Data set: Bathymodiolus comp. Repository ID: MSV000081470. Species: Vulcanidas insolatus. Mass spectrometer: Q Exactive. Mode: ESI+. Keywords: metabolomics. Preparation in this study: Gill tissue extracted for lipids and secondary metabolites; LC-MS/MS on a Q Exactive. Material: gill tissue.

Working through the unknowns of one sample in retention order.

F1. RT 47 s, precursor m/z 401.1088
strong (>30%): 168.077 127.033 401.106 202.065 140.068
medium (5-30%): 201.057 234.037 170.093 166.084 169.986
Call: Low-mass fragments fit 170.093 C7H12N3O2+, 168.077 C7H10N3O2+.

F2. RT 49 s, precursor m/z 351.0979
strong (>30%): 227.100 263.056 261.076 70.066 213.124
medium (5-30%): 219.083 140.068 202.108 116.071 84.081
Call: Low-mass fragments fit 116.071 C5H10NO2+, 84.081 C5H10N+, 70.066 C4H8N+.

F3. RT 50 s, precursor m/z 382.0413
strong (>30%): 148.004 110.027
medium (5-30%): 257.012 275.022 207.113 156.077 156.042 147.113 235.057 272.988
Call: Low-mass fragments fit 156.077 C6H10N3O2+, 147.113 C6H15N2O2+.

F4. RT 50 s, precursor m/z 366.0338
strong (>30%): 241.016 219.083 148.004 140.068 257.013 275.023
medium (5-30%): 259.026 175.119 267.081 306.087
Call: Not annotated.

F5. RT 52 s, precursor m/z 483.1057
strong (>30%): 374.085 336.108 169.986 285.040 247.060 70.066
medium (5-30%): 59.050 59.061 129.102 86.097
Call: Low-mass fragments fit 129.102 C6H13N2O+, 86.097 C5H12N+, 70.066 C4H8N+.

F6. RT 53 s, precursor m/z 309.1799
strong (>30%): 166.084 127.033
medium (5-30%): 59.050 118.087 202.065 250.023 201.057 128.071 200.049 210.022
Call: Low-mass fragments fit 128.071 C6H10NO2+, 118.087 C5H12NO2+.

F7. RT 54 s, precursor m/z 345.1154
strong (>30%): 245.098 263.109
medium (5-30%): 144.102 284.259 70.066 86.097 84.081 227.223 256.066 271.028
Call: Low-mass fragments fit 144.102 C7H14NO2+, 86.097 C5H12N+, 84.081 C5H10N+, 70.066 C4H8N+.

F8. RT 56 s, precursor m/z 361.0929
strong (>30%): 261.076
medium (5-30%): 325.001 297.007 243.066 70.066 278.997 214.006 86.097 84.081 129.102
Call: Low-mass fragments fit 129.102 C6H13N2O+, 86.097 C5H12N+, 84.081 C5H10N+, 70.066 C4H8N+.

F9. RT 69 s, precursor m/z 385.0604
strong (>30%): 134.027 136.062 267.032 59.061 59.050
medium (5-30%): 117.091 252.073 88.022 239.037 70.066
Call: Low-mass fragments fit 136.062 C5H6N5+, 117.091 C6H13O2+.

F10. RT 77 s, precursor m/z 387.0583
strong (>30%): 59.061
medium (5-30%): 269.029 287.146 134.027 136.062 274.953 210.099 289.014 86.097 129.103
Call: Low-mass fragments fit 136.062 C5H6N5+, 129.103 C6H13N2O+, 86.097 C5H12N+.

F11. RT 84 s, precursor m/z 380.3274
strong (>30%): 72.081 [C4H10N+] 363.301 [C22H39N2O2+ loss of NH3] 155.118 [C8H15N2O+] 292.227 380.327 [C22H42N3O2+ precursor] 272.873
medium (5-30%): 84.081 [C5H10N+] 274.216 101.072 [C4H9N2O+] 156.102 [C8H14NO2+]
Call: Ion C22H42N3O2+, likely [M+H]+ of C22H41N3O2; structure open.

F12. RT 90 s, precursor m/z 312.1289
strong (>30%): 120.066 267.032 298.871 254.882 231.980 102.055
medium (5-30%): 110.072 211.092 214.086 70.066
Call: Low-mass fragments fit 120.066 C4H10NO3+, 110.072 C5H8N3+, 102.055 C4H8NO2+, 70.066 C4H8N+.

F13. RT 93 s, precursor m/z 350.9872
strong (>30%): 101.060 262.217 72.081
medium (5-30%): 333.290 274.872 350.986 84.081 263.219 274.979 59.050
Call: Low-mass fragments fit 101.060 C5H9O2+, 84.081 C5H10N+, 72.081 C4H10N+, 59.050 C3H7O+.

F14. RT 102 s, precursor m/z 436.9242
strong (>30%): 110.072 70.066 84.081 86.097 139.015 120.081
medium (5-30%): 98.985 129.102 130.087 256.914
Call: Low-mass fragments fit 130.087 C6H12NO2+, 129.102 C6H13N2O+, 120.081 C8H10N+, 110.072 C5H8N3+, 86.097 C5H12N+, 84.081 C5H10N+, 70.066 C4H8N+.

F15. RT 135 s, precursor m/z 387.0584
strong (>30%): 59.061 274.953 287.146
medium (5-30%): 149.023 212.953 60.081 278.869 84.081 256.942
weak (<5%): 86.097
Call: Low-mass fragments fit 84.081 C5H10N+, 60.081 C3H10N+.

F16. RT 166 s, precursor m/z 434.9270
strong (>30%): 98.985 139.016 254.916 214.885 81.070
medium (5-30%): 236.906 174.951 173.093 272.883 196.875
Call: Likely inorganic or metal-containing ion.

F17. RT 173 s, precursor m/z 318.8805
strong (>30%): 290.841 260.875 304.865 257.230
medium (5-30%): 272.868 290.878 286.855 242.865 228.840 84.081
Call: Likely inorganic or metal-containing ion.

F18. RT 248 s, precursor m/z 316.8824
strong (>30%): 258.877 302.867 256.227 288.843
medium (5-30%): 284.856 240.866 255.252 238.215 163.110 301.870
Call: Likely inorganic or metal-containing ion.

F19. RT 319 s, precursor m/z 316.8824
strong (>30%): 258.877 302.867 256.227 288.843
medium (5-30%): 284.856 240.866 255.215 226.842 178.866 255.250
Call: Likely inorganic or metal-containing ion.

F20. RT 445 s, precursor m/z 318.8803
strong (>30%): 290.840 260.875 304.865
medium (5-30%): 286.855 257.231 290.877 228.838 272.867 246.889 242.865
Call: Likely inorganic or metal-containing ion.

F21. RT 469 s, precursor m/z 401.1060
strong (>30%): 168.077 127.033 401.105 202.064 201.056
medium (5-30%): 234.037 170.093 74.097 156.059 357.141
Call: Candidate ion formulas, none certain: C14H21N6O4S2+, score 0.18. Low-mass fragments fit 170.093 C7H12N3O2+, 168.077 C7H10N3O2+, 74.097 C4H12N+.

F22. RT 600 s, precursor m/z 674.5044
strong (>30%): 59.050 [C3H7O+]
medium (5-30%): 117.091 [C6H13O2+]
Call: [M+NH4]+ of C33H68O12; best candidate, uncertain: PPG (11), CC(O)COC(C)COC(C)COC(C)COC(C)COC(C)COC(C)COC(C)COC(C)COC(C)COC(C)CO. This ion alone may not settle the call.

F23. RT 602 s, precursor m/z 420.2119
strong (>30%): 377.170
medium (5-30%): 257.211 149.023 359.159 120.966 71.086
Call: The ion is C17H36NNaO7P+.

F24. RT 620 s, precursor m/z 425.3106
strong (>30%): 59.050 [C3H7O+]
medium (5-30%): 117.091 [C6H13O2+] 101.060 [C5H9O2+] 57.034 [C3H5O+]
weak (<5%): 67.021
Call: [M+H]+ of C21H44O8, probably PPG (7), CC(O)COC(C)COC(C)COC(C)COC(C)COC(C)COC(C)CO.
Chance of each structure for C21H44O8 [M+H]+: PPG (7), CC(O)COC(C)COC(C)COC(C)COC(C)COC(C)COC(C)CO (72%); other (28%)

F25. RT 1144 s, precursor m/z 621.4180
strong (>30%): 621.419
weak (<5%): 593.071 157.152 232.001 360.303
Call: The ion is C30H62NaO11+. This ion alone may not settle the call.

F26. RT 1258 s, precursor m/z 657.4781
strong (>30%): 59.050 [C3H7O+]
medium (5-30%): 117.091 [C6H13O2+] 89.060 [C4H9O2+ from *COC(C)CO] 101.060 [C5H9O2+] 57.034 [C3H5O+] 554.270
weak (<5%): 404.222 111.061 91.867 268.265
Call: [M+H]+ of C33H68O12, probably PPG (11), CC(O)COC(C)COC(C)COC(C)COC(C)COC(C)COC(C)COC(C)COC(C)COC(C)COC(C)CO. Class: Organooxygen compounds.
Chance of each structure for C33H68O12 [M+H]+: PPG (11), CC(O)COC(C)COC(C)COC(C)COC(C)COC(C)COC(C)COC(C)COC(C)COC(C)COC(C)CO (89%); other (11%)

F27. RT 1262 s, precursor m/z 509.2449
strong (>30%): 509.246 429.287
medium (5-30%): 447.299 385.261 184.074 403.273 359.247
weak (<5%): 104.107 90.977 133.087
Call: Low-mass fragments fit 133.087 C6H13O3+, 104.107 C5H14NO+.

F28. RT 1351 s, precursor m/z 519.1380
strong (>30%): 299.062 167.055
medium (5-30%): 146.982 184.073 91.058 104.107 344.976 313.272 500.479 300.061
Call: Likely metal adduct ion.

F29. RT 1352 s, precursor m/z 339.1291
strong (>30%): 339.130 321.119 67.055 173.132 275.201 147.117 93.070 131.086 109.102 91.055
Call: Neutral losses: H2O to 321.119. Low-mass fragments fit 131.086 C10H11+, 109.102 C8H13+, 93.070 C7H9+, 91.055 C7H7+, 67.055 C5H7+.

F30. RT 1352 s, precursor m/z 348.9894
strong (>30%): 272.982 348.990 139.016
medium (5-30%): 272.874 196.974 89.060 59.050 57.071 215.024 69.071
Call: The ion is C9H18Cl3NaO4P+.

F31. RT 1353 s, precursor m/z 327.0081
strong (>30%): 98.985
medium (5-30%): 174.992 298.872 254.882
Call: Ion formula probably C9H19Cl3O4P+.
Chance of each structure for C9H18Cl3O4P [M+H]+: Tris(1-chloro-2-propyl)phosphate, CC(CCl)OP(=O)(OC(C)CCl)OC(C)CCl (22%); other (78%)

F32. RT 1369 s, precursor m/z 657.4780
strong (>30%): 59.050 [C3H7O+]
medium (5-30%): 117.091 [C6H13O2+] 101.060 [C5H9O2+] 268.262 89.060 [C4H9O2+ from *COC(C)CO] 577.341
weak (<5%): 115.075 [C6H11O2+] 454.895 393.191 57.034 [C3H5O+]
Call: [M+H]+ of C33H68O12, probably PPG (11), CC(O)COC(C)COC(C)COC(C)COC(C)COC(C)COC(C)COC(C)COC(C)COC(C)COC(C)CO.
Chance of each structure for C33H68O12 [M+H]+: PPG (11), CC(O)COC(C)COC(C)COC(C)COC(C)COC(C)COC(C)COC(C)COC(C)COC(C)COC(C)CO (89%); other (11%)

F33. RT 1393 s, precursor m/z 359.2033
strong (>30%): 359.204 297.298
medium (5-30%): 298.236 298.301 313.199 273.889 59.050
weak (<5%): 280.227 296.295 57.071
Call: Neutral losses: CH2O2 to 313.199. Low-mass fragments fit 59.050 C3H7O+, 57.071 C4H9+.

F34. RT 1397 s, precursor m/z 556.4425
strong (>30%): 89.061 [C4H9O2+] 133.087 [C6H13O3+]
medium (5-30%): 57.071 [C4H9+] 71.086 [C5H11+] 101.060 [C5H9O2+] 59.050 [C3H7O+] 85.102 [C6H13+] 115.076 [C6H11O2+] 409.232 87.045 [C4H7O2+]
Call: Likely Octaethylene glycol monododecyl ether, CCCCCCCCCCCCOCCOCCOCCOCCOCCOCCOCCOCCO or a close isomer (C28H58O9, [M+NH4]+).
Chance of each structure for C28H58O9 [M+NH4]+: Octaethylene glycol monododecyl ether, CCCCCCCCCCCCOCCOCCOCCOCCOCCOCCOCCOCCO (71%); other (29%)
